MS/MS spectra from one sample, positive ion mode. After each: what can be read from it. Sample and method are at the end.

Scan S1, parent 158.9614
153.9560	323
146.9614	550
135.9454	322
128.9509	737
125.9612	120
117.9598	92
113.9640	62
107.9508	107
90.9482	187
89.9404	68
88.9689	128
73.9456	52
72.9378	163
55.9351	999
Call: Likely inorganic or metal-containing ion. It comes off at 6.1 min.

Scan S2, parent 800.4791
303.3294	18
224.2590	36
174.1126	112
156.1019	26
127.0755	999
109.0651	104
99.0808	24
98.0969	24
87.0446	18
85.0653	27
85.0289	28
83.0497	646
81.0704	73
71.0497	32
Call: [M+H]+ of C41H69NO14; a weak lead is CCCCCC(=O)OC1(C)CC(OC2C(C)OC(OC3C(CC=O)CC(C)C(O)C=CC=CCC(C)OC(=O)CC(O)C3OC)C(O)C2N(C)C)OC(C)C1O or something close to it. It comes off at 6.3 min.
Candidates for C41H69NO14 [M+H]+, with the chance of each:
  Leucomycin A13, CCCCCC(=O)OC1C(C)OC(OC2C(C)OC(OC3C(CC=O)CC(C)C(O)C=CC=CCC(C)OC(=O)CC(O)C3OC)C(O)C2N(C)C)CC1(C)O: 0.19
  CCC(=O)OC1CC(=O)OC(C)CC=CC=CC(O)C(C)CC(CC)C(OC2OC(C)C(OC3CC(C)(O)C(OC(=O)CC)C(C)O3)C(N(C)C)C2O)C1OC: 0.06
  CCCCCC(=O)OC1(C)CC(OC2C(C)OC(OC3C(CC=O)CC(C)C(O)C=CC=CCC(C)OC(=O)CC(O)C3OC)C(O)C2N(C)C)OC(C)C1O: 0.03
  not listed: 0.72
Assigned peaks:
  81.0704 C6H9+
  83.0497 C5H7O+
  109.0651 C7H9O+
  127.0755 C7H11O2+
  174.1126 C8H16NO3+

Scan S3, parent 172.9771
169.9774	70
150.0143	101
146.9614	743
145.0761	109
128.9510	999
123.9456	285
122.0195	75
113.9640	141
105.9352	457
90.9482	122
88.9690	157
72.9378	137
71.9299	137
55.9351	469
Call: Likely inorganic or metal-containing ion. It comes off at 6.4 min.

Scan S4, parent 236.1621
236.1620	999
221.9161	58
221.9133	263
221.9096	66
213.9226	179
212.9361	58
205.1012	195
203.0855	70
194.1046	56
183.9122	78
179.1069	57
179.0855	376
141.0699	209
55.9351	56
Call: Likely inorganic or metal-containing ion. This scan alone may not settle the call. It comes off at 6.7 min.

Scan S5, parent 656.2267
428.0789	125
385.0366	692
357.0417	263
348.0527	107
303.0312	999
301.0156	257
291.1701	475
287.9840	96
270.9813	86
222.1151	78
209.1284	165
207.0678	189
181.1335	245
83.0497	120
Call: By mass alone: 83.0497 C5H7O+. No formula scored well. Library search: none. It comes off at 6.6 min.

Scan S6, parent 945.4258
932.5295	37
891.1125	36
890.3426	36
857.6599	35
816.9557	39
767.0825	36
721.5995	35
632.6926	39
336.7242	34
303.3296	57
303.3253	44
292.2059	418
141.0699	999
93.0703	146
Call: By mass alone: 141.0699 C11H9+, 93.0703 C7H9+. No formula scored well. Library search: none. It comes off at 6.6 min.

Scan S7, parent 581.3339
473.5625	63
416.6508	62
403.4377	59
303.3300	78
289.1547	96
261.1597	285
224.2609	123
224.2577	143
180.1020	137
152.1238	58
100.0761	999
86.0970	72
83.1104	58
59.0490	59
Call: Likely formula C32H44N4O6 ([M+H]+, ion C32H45N4O6+). It comes off at 6.4 min.
Candidates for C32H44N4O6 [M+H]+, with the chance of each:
  COC(=O)C(Cc1ccccc1)NC(=O)C(CC(C)C)NC(=O)C(CCc1ccccc1)NC(=O)CN1CCOCC1: 0.39
  CC(C)CC(NC(=O)C(CCc1ccccc1)NC(=O)CN1CCOCC1)C(=O)N(C)C(Cc1ccccc1)C(=O)O: 0.07
  not listed: 0.54
Assigned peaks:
  59.0490 C3H7O+
  86.0970 C5H12N+
  100.0761 C5H10NO+
  180.1020 C10H14NO2+
  261.1597 C15H21N2O2+
  289.1547 C16H21N2O3+

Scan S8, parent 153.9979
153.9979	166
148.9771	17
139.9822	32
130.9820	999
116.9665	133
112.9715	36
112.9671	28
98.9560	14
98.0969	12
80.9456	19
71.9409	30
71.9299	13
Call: Likely inorganic or metal-containing ion. It comes off at 6.7 min.

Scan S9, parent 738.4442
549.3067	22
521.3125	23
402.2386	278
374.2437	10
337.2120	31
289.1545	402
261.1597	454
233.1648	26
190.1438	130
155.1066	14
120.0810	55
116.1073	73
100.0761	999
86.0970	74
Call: Likely CC(C)CC(NC(=O)C(CCc1ccccc1)NC(=O)CN1CCOCC1)C(=O)NC(Cc1ccccc1)C(=O)NC(CC(C)C)C(=O)C(C)(O)CO or a close isomer (C40H59N5O8, [M+H]+). Class: Carboxylic acids and derivatives. It comes off at 6.5 min.
Candidates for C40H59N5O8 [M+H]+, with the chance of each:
  CC(C)CC(NC(=O)C(CCc1ccccc1)NC(=O)CN1CCOCC1)C(=O)NC(Cc1ccccc1)C(=O)NC(CC(C)C)C(=O)C(C)(O)CO: 0.74
  not listed: 0.26
Assigned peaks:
  86.0970 C5H12N+
  100.0761 C5H10NO+
  116.1073 C6H14NO+
  120.0810 C8H10N+
  190.1438 C9H20NO3+
  261.1597 C15H21N2O2+
  289.1545 C16H21N2O3+
  402.2386 C22H32N3O4+

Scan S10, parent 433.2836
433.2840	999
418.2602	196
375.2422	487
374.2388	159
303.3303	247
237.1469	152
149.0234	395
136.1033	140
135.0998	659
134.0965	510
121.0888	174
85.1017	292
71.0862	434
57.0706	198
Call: By mass alone: 134.0965 C9H12N+, 85.1017 C6H13+. No formula scored well. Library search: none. It comes off at 6.2 min.

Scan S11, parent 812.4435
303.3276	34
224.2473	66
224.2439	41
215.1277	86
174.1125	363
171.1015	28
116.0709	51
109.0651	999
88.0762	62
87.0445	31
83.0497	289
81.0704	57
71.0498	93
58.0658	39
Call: [M+H]+ of C41H65NO15; a weak lead is Midecamycin A3, CCC(=O)OC1CC(=O)OC(C)CC=CC=CC(=O)C(C)CC(CC=O)C(OC2OC(C)C(OC3CC(C)(O)C(OC(=O)CC)C(C)O3)C(N(C)C)C2O)C1OC or something close to it. It comes off at 6.6 min.
Assigned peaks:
  71.0498 C4H7O+
  81.0704 C6H9+
  83.0497 C5H7O+
  88.0762 C4H10NO+
  109.0651 C7H9O+
  116.0709 C5H10NO2+
  174.1125 C8H16NO3+
  215.1277 C11H19O4+

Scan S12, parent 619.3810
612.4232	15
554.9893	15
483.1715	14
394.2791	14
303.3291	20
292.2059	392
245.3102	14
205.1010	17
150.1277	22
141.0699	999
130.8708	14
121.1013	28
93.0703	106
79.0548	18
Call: By mass alone: 141.0699 C11H9+, 93.0703 C7H9+. No formula scored well. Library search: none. It comes off at 6.6 min.

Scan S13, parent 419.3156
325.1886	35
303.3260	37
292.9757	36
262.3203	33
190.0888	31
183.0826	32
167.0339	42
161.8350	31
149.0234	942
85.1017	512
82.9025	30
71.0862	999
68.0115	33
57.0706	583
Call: Likely formula C26H42O4 ([M+H]+, ion C26H43O4+). Class: Benzene and substituted derivatives. It comes off at 6.7 min.
Candidates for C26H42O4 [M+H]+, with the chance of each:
  Diisononyl phthalate, CC(C)CCCCCCOC(=O)c1ccccc1C(=O)OCCCCCCC(C)C: 0.30
  Bis(3,5,5-trimethylhexyl) phthalate, CC(CCOC(=O)c1ccccc1C(=O)OCCC(C)CC(C)(C)C)CC(C)(C)C: 0.05
  bis(2,4-dimethylheptyl) benzene-1,2-dicarboxylate, CCCC(C)CC(C)COC(=O)c1ccccc1C(=O)OCC(C)CC(C)CCC: 0.03
  not listed: 0.62
Assigned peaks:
  57.0706 C4H9+
  71.0862 C5H11+
  85.1017 C6H13+
  149.0234 C8H5O3+
  167.0339 C8H7O4+

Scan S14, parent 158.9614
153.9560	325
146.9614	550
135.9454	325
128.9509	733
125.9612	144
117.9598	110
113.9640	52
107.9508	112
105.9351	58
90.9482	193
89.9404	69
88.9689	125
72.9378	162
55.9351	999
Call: Likely inorganic or metal-containing ion. It comes off at 6.7 min.

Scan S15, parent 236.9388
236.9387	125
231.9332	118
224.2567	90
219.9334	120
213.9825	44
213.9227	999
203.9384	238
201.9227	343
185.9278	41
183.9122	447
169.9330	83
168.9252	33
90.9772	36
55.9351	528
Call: Likely inorganic or metal-containing ion. It comes off at 6.1 min.

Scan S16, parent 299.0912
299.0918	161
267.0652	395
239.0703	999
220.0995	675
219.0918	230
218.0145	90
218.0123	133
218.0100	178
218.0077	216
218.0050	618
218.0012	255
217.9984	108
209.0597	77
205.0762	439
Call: Tentative composition C17H15O5+. It comes off at 6.1 min.

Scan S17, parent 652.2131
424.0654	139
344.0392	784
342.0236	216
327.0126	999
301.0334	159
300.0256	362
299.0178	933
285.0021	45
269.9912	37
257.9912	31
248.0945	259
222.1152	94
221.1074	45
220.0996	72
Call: Likely formula C32H38BrN5O5 ([M+H]+, ion C32H39BrN5O5+). It comes off at 6.3 min.
Candidates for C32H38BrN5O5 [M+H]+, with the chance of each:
  CC(C)CC1C(=O)N2CCCC2C2(O)OC(NC(=O)C3=CN(C)C4Cc5c(Br)[nH]c6cccc(c56)C4=C3)(C(C)C)C(=O)N12 (in silico): 0.07
  CCC(C)C1C(=O)N2CCCC2C2(O)OC(NC(=O)C3=CN(C)C4Cc5c(Br)[nH]c6cccc(c56)C4=C3)(C(C)C)C(=O)N12 (in silico): 0.03
  not listed: 0.90
Assigned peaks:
  221.1074 C15H13N2+
  248.0945 C16H12N2O+•
  285.0021 C14H10BrN2+
  299.0178 C15H12BrN2+
  300.0256 C15H13BrN2+•
  301.0334 C15H14BrN2+
  327.0126 C16H12BrN2O+
  342.0236 C16H13BrN3O+
  344.0392 C16H15BrN3O+
  424.0654 C21H19BrN3O2+

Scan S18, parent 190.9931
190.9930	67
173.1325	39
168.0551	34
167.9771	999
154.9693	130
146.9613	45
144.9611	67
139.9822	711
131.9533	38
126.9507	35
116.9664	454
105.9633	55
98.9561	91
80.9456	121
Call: Likely inorganic or metal-containing ion. It comes off at 6.7 min.

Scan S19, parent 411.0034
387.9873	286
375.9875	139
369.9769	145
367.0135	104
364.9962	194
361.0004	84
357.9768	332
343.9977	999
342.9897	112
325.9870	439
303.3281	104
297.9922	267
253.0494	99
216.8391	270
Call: Likely inorganic or metal-containing ion. It comes off at 6.7 min.

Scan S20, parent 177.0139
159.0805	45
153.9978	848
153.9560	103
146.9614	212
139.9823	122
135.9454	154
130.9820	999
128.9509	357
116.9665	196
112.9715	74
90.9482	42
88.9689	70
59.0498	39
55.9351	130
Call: Likely inorganic or metal-containing ion. It comes off at 6.1 min.

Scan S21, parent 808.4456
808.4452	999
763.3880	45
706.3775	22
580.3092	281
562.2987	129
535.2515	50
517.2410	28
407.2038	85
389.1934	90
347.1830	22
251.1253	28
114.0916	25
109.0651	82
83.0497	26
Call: Likely Turimycin H-5, COC1C(O)CC(=O)OC(C)CC=CC=CC(O)C(C)CC(CC=O)C1OC1OC(C)C(OC2CC(C)(O)C(OC(=O)CC(C)C)C(C)O2)C(N(C)C)C1O (C40H67NO14, [M+Na]+). It comes off at 6.4 min.
Candidates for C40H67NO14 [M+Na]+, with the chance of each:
  Turimycin H-5, COC1C(O)CC(=O)OC(C)CC=CC=CC(O)C(C)CC(CC=O)C1OC1OC(C)C(OC2CC(C)(O)C(OC(=O)CC(C)C)C(C)O2)C(N(C)C)C1O: 0.74
  CCCCC(=O)OC1C(C)OC(OC2C(C)OC(OC3C(CC=O)CC(C)C(O)C=CC=CCC(C)OC(=O)CC(O)C3OC)C(O)C2N(C)C)CC1(C)O: 0.06
  not listed: 0.20
Assigned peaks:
  83.0497 C5H7O+
  109.0651 C7H9O+
  114.0916 C6H12NO+
  251.1253 C12H20NaO4+
  347.1830 C18H28NaO5+
  389.1934 C20H30NaO6+
  407.2038 C20H32NaO7+
  517.2410 C26H38NaO9+
  535.2515 C26H40NaO10+
  562.2987 C28H45NNaO9+
  580.3092 C28H47NNaO10+
  706.3775 C35H57NNaO12+
  763.3880 C38H60NaO14+ (loss of C2H7N)
  808.4452 C40H67NNaO14+ (precursor)

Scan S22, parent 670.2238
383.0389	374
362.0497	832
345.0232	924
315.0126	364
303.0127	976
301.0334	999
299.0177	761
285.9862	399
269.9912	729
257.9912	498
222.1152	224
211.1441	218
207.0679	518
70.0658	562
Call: [M+H]+ of C32H40BrN5O6; a weak lead is CC(C)CC1C(=O)N2CCCC2C2(O)OC(NC(=O)C3C=C4c5cccc6[nH]c(Br)c(c56)CC4[N+](C)([O-])C3)(C(C)C)C(=O)N12 or something close to it. Class: Ergoline and derivatives. It comes off at 6.2 min.
Candidates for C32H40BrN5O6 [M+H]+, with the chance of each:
  CC(C)CC1C(=O)N2CCCC2C2(O)OC(NC(=O)C3C=C4c5cccc6[nH]c(Br)c(c56)CC4[N+](C)([O-])C3)(C(C)C)C(=O)N12: 0.23
  CCC(C)C1C(=O)N2CCCC2C2(O)OC(NC(=O)C3C=C4c5cccc6[nH]c(Br)c(c56)CC4[N+](C)([O-])C3)(C(C)C)C(=O)N12 (in silico): 0.05
  CC(C)CC1C(=O)N2CCCC2C2(O)OC(NC(=O)C3(O)C=C4c5cccc6[nH]c(Br)c(c56)CC4N(C)C3)(C(C)C)C(=O)N12: 0.05
  not listed: 0.67
Assigned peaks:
  70.0658 C4H8N+
  207.0679 C14H9NO+•
  211.1441 C11H19N2O2+
  222.1152 C15H14N2+•
  257.9912 C13H9BrN+
  269.9912 C14H9BrN+
  285.9862 C14H9BrNO+
  299.0177 C15H12BrN2+
  301.0334 C15H14BrN2+
  303.0127 C14H12BrN2O+
  315.0126 C15H12BrN2O+
  345.0232 C16H14BrN2O2+
  362.0497 C16H17BrN3O2+
  383.0389 C19H16BrN2O2+

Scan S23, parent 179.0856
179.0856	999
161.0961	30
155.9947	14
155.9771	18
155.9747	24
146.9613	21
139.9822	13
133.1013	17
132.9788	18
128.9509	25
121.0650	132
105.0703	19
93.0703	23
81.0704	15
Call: Tentative composition C14H11+. Possibly formed in the source. It comes off at 6.6 min.

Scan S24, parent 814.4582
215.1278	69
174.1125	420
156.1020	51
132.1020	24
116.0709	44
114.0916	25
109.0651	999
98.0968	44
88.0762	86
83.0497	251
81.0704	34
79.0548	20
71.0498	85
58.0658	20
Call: Likely formula C41H67NO15 ([M+H]+, ion C41H68NO15+). Class: Carboxylic acids and derivatives. It comes off at 6.2 min.
Candidates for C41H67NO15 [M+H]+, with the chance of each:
  Leucomycin V, 3-acetate 4B-butanoate, CCCC(=O)OC1C(C)OC(OC2C(C)OC(OC3C(CC=O)CC(C)C(O)C=CC=CCC(C)OC(=O)CC(OC(C)=O)C3OC)C(O)C2N(C)C)CC1(C)O: 0.19
  midecamycin, CCC(=O)OC1CC(=O)OC(C)CC=CC=CC(O)C(C)CC(CC=O)C(OC2OC(C)C(OC3CC(C)(O)C(OC(=O)CC)C(C)O3)C(N(C)C)C2O)C1OC: 0.13
  CCCC(=O)OC1C(C)OC(OC2C(C)OC(OC3C(CC=O)CC(C)C(OC(C)=O)C=CC=CCC(C)OC(=O)CC(O)C3OC)C(O)C2N(C)C)CC1(C)O: 0.07
  COC1C(OC(C)=O)CC(=O)OC(C)CC=CC=CC(O)C(C)CC(CC=O)C1OC1OC(C)C(OC2CC(C)(O)C(OC(=O)C(C)C)C(C)O2)C(N(C)C)C1O (in silico): 0.07
  CCCC(=O)OC1(C)CC(OC2C(C)OC(OC3C(CC=O)CC(C)C(O)C=CC=CCC(C)OC(=O)CC(OC(C)=O)C3OC)C(O)C2N(C)C)OC(C)C1O: 0.06
  not listed: 0.48
Assigned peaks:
  71.0498 C4H7O+
  83.0497 C5H7O+
  88.0762 C4H10NO+
  98.0968 C6H12N+
  109.0651 C7H9O+
  116.0709 C5H10NO2+
  156.1020 C8H14NO2+
  174.1125 C8H16NO3+
  215.1278 C11H19O4+

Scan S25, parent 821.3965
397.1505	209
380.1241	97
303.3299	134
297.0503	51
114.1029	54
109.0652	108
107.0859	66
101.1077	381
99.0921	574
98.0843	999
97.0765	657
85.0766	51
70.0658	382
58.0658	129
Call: Tentatively COC1C=COC2(C)Oc3c(C)c(O)c4c(c3C2=O)C(=O)C(C=NN2CCN(C)CC2)=C(NC(=O)C(C)=CC=CC(C)C(O)C(C)C(O)C(C)C(OC(C)=O)C1C)C4=O (C43H56N4O12, [M+H]+). Class: Naphthofurans. It comes off at 6.7 min.
Candidates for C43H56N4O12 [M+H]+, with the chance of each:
  COC1C=COC2(C)Oc3c(C)c(O)c4c(c3C2=O)C(=O)C(C=NN2CCN(C)CC2)=C(NC(=O)C(C)=CC=CC(C)C(O)C(C)C(O)C(C)C(OC(C)=O)C1C)C4=O: 0.64
  not listed: 0.36
Assigned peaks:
  58.0658 C3H8N+
  70.0658 C4H8N+
  85.0766 C4H9N2+
  97.0765 C5H9N2+
  99.0921 C5H11N2+
  101.1077 C5H13N2+
  107.0859 C8H11+
  109.0652 C7H9O+
  114.1029 C5H12N3+
  297.0503 C15H9N2O5+
  380.1241 C20H18N3O5+

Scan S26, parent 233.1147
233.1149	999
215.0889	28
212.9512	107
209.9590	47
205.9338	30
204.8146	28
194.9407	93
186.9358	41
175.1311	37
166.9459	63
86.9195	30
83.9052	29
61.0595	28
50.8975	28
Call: The ion is C12H18NaO3+. This ion alone may not settle the call. It comes off at 6.1 min.

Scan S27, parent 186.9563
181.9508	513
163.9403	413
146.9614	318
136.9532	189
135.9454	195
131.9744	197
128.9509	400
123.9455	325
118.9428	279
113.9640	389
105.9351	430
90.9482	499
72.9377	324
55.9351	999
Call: Likely inorganic or metal-containing ion. It comes off at 6.3 min.

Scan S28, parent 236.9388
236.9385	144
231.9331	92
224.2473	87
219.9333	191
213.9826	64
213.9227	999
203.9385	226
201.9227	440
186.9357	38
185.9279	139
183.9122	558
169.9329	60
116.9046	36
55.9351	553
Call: Likely inorganic or metal-containing ion. It comes off at 6.4 min.

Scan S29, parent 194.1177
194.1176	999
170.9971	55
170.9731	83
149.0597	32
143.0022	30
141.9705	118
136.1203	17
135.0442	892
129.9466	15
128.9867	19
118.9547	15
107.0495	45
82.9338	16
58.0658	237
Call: Likely formula C11H15NO2 ([M+H]+, ion C11H16NO2+). This scan alone may not settle the call. It comes off at 6.3 min.
Assigned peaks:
  58.0658 C3H8N+
  107.0495 C7H7O+ (loss of C4H9NO)
  135.0442 C8H7O2+ (loss of C3H9N)
  194.1176 C11H16NO2+ (precursor)

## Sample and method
MS platform: Q Exactive HF
Preparation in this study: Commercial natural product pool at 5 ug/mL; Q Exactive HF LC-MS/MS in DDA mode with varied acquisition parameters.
Method: DDA, MS2 resolution 120K
Material: commercial natural products pool
Dose: 5 ug/mL
Data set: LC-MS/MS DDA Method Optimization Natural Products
